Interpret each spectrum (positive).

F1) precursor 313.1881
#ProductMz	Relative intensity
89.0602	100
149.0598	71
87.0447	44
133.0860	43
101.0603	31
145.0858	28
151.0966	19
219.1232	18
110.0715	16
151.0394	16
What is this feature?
Low-mass fragments fit 101.0603 C5H9O2+, 89.0602 C4H9O2+, 87.0447 C4H7O2+. RT 1.4 min.

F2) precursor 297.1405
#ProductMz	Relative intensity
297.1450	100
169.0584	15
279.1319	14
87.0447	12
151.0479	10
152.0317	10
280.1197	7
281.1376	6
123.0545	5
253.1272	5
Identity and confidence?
Low-mass fragments fit 87.0447 C4H7O2+. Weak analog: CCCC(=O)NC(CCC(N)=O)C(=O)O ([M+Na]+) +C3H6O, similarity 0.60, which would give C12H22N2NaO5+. RT 1.4 min.

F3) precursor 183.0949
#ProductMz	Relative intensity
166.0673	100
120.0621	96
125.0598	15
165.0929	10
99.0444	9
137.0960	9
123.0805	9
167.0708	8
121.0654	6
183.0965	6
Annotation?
Unknown. RT 1.5 min.

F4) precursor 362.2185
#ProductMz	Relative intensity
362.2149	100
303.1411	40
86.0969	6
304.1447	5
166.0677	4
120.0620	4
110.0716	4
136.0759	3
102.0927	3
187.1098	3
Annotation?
Low-mass fragments fit 136.0759 C8H10NO+, 86.0969 C5H12N+. RT 1.5 min.

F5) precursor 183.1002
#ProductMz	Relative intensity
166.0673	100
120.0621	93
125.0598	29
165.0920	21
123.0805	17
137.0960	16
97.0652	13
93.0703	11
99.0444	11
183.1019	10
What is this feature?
Neutral losses: CH2O2 to 137.0960. Low-mass fragments fit 125.0598 C7H9O2+, 123.0805 C8H11O+, 99.0444 C5H7O2+, 97.0652 C6H9O+, 93.0703 C7H9+. RT 1.6 min.

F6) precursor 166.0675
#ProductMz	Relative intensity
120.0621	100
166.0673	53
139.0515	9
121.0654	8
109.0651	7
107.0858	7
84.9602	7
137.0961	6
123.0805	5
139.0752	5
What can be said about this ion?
Neutral losses: CH2O2 to 120.0621. Low-mass fragments fit 107.0858 C8H11+. RT 1.6 min.

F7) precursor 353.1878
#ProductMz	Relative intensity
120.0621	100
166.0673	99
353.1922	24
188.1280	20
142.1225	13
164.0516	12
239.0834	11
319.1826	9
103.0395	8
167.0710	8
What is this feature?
Low-mass fragments fit 103.0395 C4H7O3+. RT 1.7 min.

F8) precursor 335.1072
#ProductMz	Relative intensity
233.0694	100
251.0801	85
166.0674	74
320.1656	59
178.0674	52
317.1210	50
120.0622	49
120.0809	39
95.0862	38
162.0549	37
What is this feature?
Low-mass fragments fit 120.0809 C8H10N+, 95.0862 C7H11+. RT 1.7 min.

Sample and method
Species named by the depositors: Homo sapiens
Acquired on: Q Exactive
Preparation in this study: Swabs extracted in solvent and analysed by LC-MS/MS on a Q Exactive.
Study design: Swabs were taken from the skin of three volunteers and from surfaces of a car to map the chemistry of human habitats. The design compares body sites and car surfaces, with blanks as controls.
Area: driver
Material: car surface swab
Data set: MS Group 3 through 3
Repository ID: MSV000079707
